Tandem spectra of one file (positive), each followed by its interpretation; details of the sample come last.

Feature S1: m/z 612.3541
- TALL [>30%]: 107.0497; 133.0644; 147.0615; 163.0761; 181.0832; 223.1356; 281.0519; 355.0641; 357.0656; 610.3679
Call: No formula scored well. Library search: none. Elutes at 639 s.

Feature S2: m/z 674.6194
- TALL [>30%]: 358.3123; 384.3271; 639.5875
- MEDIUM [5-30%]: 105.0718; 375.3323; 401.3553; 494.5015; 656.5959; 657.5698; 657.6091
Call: Ion formula probably C42H80N3O3+. This ion alone may not settle the call. Estimated probability 0.62. Elutes at 639 s.
Fragment ions: 639.5875: C42H75N2O2+ (loss of H2O + NH3); 494.5015: C31H64N3O+ (loss of C11H16O2); 401.3553: C26H45N2O+; 358.3123: C24H40NO+

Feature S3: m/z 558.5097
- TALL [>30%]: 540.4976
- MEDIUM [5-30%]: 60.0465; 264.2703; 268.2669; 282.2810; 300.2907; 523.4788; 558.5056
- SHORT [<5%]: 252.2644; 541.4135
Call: A weak lead: Cer 33:0;O4, C33H67NO5, [M+H]+. Estimated probability 0.55. Elutes at 639 s.
Fragment ions: 558.5056: C33H68NO5+ (precursor); 540.4976: C33H66NO4+ (loss of H2O); 523.4788: C33H63O4+ (loss of H2O + NH3); 300.2907: C18H38NO2+; 282.2810: C18H36NO+; 268.2669: C17H34NO+; 264.2703: C18H34N+

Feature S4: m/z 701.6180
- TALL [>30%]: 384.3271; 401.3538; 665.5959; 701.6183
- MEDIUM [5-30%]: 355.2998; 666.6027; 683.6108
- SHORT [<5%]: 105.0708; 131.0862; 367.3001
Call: Tentatively CCCCCCC(O)CCCCCCCCCCC(=O)NCc1cccc(CNC(=O)CCCCCCCCCCC(O)CCCCCC)c1 or a related isomer (C44H80N2O4, [M+H]+). Class: Fatty Acyls. Estimated probability 0.55. Elutes at 641 s.
Fragment ions: 701.6183: C44H81N2O4+ (precursor); 683.6108: C44H79N2O3+ (loss of H2O); 665.5959: C44H77N2O2+ (loss of 2 H2O); 401.3538: C26H45N2O+; 384.3271: C26H42NO+
Chance of each structure for C44H80N2O4 [M+H]+: CCCCCCC(O)CCCCCCCCCCC(=O)NCc1cccc(CNC(=O)CCCCCCCCCCC(O)CCCCCC)c1, p=0.55; CCCCCCC(O)CCCCCCCCCCC(=O)NCc1ccc(CNC(=O)CCCCCCCCCCC(O)CCCCCC)cc1, p=0.05; something else, p=0.40

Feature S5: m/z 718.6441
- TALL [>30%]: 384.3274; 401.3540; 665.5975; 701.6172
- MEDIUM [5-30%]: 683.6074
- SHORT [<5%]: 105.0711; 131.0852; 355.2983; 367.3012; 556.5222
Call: Ion C44H84N3O4+, likely [M+NH4]+ of C44H80N2O4; structure open. Estimated probability 0.72. Elutes at 641 s.
Fragment ions: 701.6172: C44H81N2O4+ (loss of NH3); 683.6074: C44H79N2O3+ (loss of H2O + NH3); 665.5975: C44H77N2O2+ (loss of 2 H2O + NH3); 401.3540: C26H45N2O+; 384.3274: C26H42NO+
Chance of each structure for C44H80N2O4 [M+NH4]+: CCCCCCC(O)CCCCCCCCCCC(=O)NCc1cccc(CNC(=O)CCCCCCCCCCC(O)CCCCCC)c1, p=0.30; CCCCCCC(O)CCCCCCCCCCC(=O)NCc1ccc(CNC(=O)CCCCCCCCCCC(O)CCCCCC)cc1, p=0.08; something else, p=0.62

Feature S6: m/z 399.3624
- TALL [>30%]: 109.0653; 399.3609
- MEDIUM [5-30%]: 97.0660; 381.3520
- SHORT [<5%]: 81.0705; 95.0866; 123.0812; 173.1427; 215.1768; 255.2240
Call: [M+H]+ of C28H46O; best candidate, uncertain: campest-4-en-3-one, CC(C)C(C)CCC(C)C1CCC2C3CCC4=CC(=O)CCC4(C)C3CCC12C. Class: Steroids and steroid derivatives. Estimated probability 0.67. Elutes at 641 s.
Fragment ions: 399.3609: C28H47O+ (precursor); 381.3520: C28H45+ (loss of H2O); 123.0812: C8H11O+; 109.0653: C7H9O+; 97.0660: C6H9O+; 95.0866: C7H11+; 81.0705: C6H9+
Chance of each structure for C28H46O [M+H]+: campest-4-en-3-one, CC(C)C(C)CCC(C)C1CCC2C3CCC4=CC(=O)CCC4(C)C3CCC12C, p=0.67; CCC(C)CCCC(C)C1CCC2C3CCC4=CC(=O)CCC4(C)C3CCC12C, p=0.03; something else, p=0.30

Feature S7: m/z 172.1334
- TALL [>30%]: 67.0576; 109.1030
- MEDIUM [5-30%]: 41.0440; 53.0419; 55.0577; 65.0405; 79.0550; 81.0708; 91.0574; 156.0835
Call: Low-mass fragments fit 109.1030 C8H13+, 81.0708 C6H9+. No formula scored well. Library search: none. Elutes at 642 s.

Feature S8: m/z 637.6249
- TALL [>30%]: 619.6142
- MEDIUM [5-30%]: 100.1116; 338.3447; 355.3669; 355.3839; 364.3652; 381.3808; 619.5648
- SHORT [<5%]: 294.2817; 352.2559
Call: Ion C40H81N2O3+, likely [M+H]+ of C40H80N2O3; structure open. Class: Fatty Acyls. Estimated probability 0.97. Elutes at 642 s.
Fragment ions: 619.6142: C40H79N2O2+ (loss of H2O); 355.3669: C22H47N2O+; 338.3447: C22H44NO+; 100.1116: C6H14N+
Chance of each structure for C40H80N2O3 [M+H]+: CCCCCCCCCCCCCCCC(=O)NCCCCCCNC(=O)CCCCCCCCCCC(O)CCCCCC (in silico), p=0.06; CCCCCCCCCCCCCCCC(=O)NCCCCCCNC(=O)CC(O)CCCCCCCCCCCCCCC (in silico), p=0.04; something else, p=0.90

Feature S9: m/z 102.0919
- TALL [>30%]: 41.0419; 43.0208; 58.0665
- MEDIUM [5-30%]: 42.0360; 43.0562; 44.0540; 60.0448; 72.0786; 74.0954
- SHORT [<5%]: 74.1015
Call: Ion formula C5H12NO+; adduct and structure open. Much of the strong signal is not assigned to this ion. Elutes at 643 s.

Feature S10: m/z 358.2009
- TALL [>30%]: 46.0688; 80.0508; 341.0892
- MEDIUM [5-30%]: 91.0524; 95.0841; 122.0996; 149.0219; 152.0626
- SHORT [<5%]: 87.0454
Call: Ion formula probably C21H28NO4+. Elutes at 643 s.

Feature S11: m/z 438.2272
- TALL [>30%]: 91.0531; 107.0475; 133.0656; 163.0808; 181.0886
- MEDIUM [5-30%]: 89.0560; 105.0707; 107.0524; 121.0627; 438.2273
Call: Ion formula probably C26H32NO5+. Estimated probability 0.85. Elutes at 644 s.
Fragment ions: 438.2273: C26H32NO5+ (precursor); 133.0656: C9H9O+; 105.0707: C8H9+; 91.0531: C7H7+

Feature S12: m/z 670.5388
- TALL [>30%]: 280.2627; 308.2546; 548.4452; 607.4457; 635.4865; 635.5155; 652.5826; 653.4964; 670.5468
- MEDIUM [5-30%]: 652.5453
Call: No formula scored well. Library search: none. Elutes at 644 s.

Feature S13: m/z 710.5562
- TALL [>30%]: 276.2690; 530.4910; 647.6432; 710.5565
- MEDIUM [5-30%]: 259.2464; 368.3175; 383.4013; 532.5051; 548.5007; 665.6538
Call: Ion formula C41H76NO8+; adduct and structure open. Class: Sphingolipids. Estimated probability 0.94. Elutes at 644 s.
Fragment ions: 710.5565: C41H76NO8+ (precursor); 548.5007: C35H66NO3+ (loss of C6H10O5); 368.3175: C22H42NO3+; 276.2690: C19H34N+

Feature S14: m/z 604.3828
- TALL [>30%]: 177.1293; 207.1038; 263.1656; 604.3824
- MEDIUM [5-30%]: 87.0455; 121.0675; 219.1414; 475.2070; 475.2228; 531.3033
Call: Likely Cc1cc(CCC(=O)OCCOCCOCCOC(=O)CCc2cc(C)c(O)c(C(C)(C)C)c2)cc(C(C)(C)C)c1O (C34H50O8, [M+NH4]+). Class: Benzene and substituted derivatives. Estimated probability 0.82. Elutes at 644 s.
Fragment ions: 604.3824: C34H54NO8+ (precursor); 263.1656: C16H23O3+; 207.1038: C12H15O3+; 177.1293: C12H17O+; 87.0455: C4H7O2+
Chance of each structure for C34H50O8 [M+NH4]+: Cc1cc(CCC(=O)OCCOCCOCCOC(=O)CCc2cc(C)c(O)c(C(C)(C)C)c2)cc(C(C)(C)C)c1O, p=0.82; something else, p=0.18

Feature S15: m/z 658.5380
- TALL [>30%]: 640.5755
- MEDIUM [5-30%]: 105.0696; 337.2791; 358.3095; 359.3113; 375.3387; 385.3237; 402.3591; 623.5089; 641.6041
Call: Ion formula probably C41H72NO5+. This scan alone may not settle the call. Much of the strong signal is not assigned to this ion. Elutes at 646 s.

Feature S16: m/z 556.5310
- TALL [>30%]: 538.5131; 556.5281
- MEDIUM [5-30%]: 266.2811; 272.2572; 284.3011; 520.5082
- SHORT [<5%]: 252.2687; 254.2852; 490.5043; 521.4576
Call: Ion formula C34H70NO4+; adduct and structure open. This scan alone may not settle the call. Elutes at 650 s.

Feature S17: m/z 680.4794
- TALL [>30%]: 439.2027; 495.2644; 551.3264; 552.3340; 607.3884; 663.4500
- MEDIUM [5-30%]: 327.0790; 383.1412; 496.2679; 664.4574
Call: Likely Tris(2,4-di-tert-butylphenyl)phosphate, CC(C)(C)c1ccc(OP(=O)(Oc2ccc(C(C)(C)C)cc2C(C)(C)C)Oc2ccc(C(C)(C)C)cc2C(C)(C)C)c(C(C)(C)C)c1 (C42H63O4P, [M+NH4]+). Class: Organic phosphoric acids and derivatives. Estimated probability 0.71. Elutes at 651 s.
Fragment ions: 664.4574: C41H63NO4P+ (loss of CH4); 663.4500: C42H64O4P+ (loss of NH3); 607.3884: C38H56O4P+ (loss of C4H11N); 551.3264: C34H48O4P+ (loss of C8H19N); 495.2644: C30H40O4P+ (loss of C12H27N); 439.2027: C26H32O4P+; 383.1412: C22H24O4P+
Chance of each structure for C42H63O4P [M+NH4]+: Tris(2,4-di-tert-butylphenyl)phosphate, CC(C)(C)c1ccc(OP(=O)(Oc2ccc(C(C)(C)C)cc2C(C)(C)C)Oc2ccc(C(C)(C)C)cc2C(C)(C)C)c(C(C)(C)C)c1, p=0.71; tris(3,5-ditert-butylphenyl) phosphate, CC(C)(C)c1cc(OP(=O)(Oc2cc(C(C)(C)C)cc(C(C)(C)C)c2)Oc2cc(C(C)(C)C)cc(C(C)(C)C)c2)cc(C(C)(C)C)c1, p=0.04; something else, p=0.25

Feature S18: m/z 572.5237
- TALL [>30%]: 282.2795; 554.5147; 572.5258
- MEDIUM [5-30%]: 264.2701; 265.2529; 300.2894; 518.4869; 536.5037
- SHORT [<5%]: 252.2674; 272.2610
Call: A weak lead: Cer 34:0;O4, C34H69NO5, [M+H]+. Estimated probability 0.56. Elutes at 654 s.
Fragment ions: 572.5258: C34H70NO5+ (precursor); 554.5147: C34H68NO4+ (loss of H2O); 536.5037: C34H66NO3+ (loss of 2 H2O); 300.2894: C18H38NO2+; 282.2795: C18H36NO+; 265.2529: C18H33O+; 264.2701: C18H34N+

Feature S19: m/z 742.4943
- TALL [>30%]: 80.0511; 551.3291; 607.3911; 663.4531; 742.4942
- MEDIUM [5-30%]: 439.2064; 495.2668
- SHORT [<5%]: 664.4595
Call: Low-mass fragments fit 80.0511 C5H6N+. Formula candidates: C40H72NO9S+ (100% of fragment height). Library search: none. Elutes at 654 s.

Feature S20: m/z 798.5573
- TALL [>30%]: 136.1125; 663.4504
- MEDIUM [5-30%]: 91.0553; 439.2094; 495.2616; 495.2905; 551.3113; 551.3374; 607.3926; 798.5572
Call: Low-mass fragments fit 91.0553 C7H7+. No formula scored well. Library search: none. Elutes at 654 s.

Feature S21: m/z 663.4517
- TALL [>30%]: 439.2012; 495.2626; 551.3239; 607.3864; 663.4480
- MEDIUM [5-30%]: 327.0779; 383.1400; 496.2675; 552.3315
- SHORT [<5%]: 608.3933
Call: Ion formula C42H64O4P+; adduct and structure open. Elutes at 654 s.

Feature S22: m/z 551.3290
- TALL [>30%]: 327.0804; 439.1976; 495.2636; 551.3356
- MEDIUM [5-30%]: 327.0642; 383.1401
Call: [M+H]+ of C34H47O4P; best candidate, uncertain: bis(2,4-ditert-butylphenyl) phenyl phosphate, CC(C)(C)c1ccc(OP(=O)(Oc2ccccc2)Oc2ccc(C(C)(C)C)cc2C(C)(C)C)c(C(C)(C)C)c1. Class: Organic phosphoric acids and derivatives. Estimated probability 0.55. Elutes at 655 s.
Fragment ions: 551.3356: C34H48O4P+ (precursor); 495.2636: C30H40O4P+ (loss of C4H8); 383.1401: C22H24O4P+ (loss of C12H24); 327.0804: C18H16O4P+
Chance of each structure for C34H47O4P [M+H]+: bis(2,4-ditert-butylphenyl) phenyl phosphate, CC(C)(C)c1ccc(OP(=O)(Oc2ccccc2)Oc2ccc(C(C)(C)C)cc2C(C)(C)C)c(C(C)(C)C)c1, p=0.55; something else, p=0.45

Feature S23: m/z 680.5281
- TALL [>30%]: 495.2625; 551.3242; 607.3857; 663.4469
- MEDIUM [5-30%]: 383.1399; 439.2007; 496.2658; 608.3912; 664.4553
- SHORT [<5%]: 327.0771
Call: Ion formula probably C41H71NNaO5+. This ion alone may not settle the call. Much of the strong signal is not assigned to this ion. Elutes at 655 s.

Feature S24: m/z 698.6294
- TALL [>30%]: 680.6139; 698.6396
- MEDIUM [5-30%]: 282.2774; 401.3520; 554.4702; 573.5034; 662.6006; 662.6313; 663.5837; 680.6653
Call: Ion formula probably C42H84NO6+. This scan alone may not settle the call. Elutes at 656 s.

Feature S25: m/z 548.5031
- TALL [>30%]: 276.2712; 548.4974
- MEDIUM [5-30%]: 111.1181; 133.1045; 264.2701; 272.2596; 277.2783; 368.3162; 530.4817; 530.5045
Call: Low-mass fragments fit 111.1181 C8H15+. Formula candidates: C35H66NO3+ (64% of fragment height). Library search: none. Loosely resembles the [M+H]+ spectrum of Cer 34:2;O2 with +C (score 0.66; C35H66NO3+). Elutes at 657 s.

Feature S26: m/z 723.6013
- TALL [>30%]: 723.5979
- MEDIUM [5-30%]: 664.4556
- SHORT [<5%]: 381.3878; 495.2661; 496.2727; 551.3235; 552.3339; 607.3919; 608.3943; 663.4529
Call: Ion formula probably C44H80N2NaO4+. This ion alone may not settle the call. Elutes at 657 s.

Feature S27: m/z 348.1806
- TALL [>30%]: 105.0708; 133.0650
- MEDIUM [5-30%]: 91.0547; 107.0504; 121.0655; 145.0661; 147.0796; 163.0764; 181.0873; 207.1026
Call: Ion C19H26NO5+, likely [M+NH4]+ of C19H22O5; structure open. Estimated probability 0.75. Elutes at 657 s.
Fragment ions: 207.1026: C12H15O3+ (loss of C7H11NO2); 181.0873: C10H13O3+ (loss of C9H13NO2); 163.0764: C10H11O2+ (loss of C9H15NO3); 147.0796: C10H11O+; 145.0661: C10H9O+; 133.0650: C9H9O+; 121.0655: C8H9O+; 107.0504: C7H7O+; 105.0708: C8H9+; 91.0547: C7H7+
Chance of each structure for C19H22O5 [M+NH4]+: OCC(O)COc1ccc(Cc2ccc(OCC3CO3)cc2)cc1, p=0.13; OCC(O)COc1ccccc1Cc1ccccc1OCC1CO1, p=0.06; OCC(O)COc1ccccc1Cc1ccc(OCC2CO2)cc1, p=0.05; something else, p=0.76

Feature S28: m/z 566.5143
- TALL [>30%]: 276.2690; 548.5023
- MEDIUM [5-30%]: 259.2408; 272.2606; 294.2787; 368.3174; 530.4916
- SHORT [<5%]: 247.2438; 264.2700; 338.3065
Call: Ion C35H68NO4+, likely [M+H]+ of C35H67NO4; structure open. Class: Sphingolipids. Estimated probability 0.99. Elutes at 658 s.
Fragment ions: 548.5023: C35H66NO3+ (loss of H2O); 530.4916: C35H64NO2+ (loss of 2 H2O); 368.3174: C22H42NO3+ (loss of C13H26O); 338.3065: C21H40NO2+; 294.2787: C19H36NO+; 276.2690: C19H34N+; 272.2606: C16H34NO2+; 264.2700: C18H34N+; 259.2408: C19H31+

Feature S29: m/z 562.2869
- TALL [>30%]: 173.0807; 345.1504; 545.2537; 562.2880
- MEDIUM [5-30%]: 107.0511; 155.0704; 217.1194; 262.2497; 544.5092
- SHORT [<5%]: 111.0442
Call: Ion formula probably C26H44NO12+. Elutes at 659 s.

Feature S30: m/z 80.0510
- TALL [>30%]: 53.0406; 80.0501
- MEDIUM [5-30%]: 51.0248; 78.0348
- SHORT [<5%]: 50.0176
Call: Ion formula C5H6N+; adduct and structure open. Elutes at 661 s.

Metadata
Source given for the study: unidentified soil organisms
MS platform: TripleTOF 5600
This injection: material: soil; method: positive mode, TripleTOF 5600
Dataset: Nitrogen deposition soil samples
Tags: untargeted soil metabolomics
Accession: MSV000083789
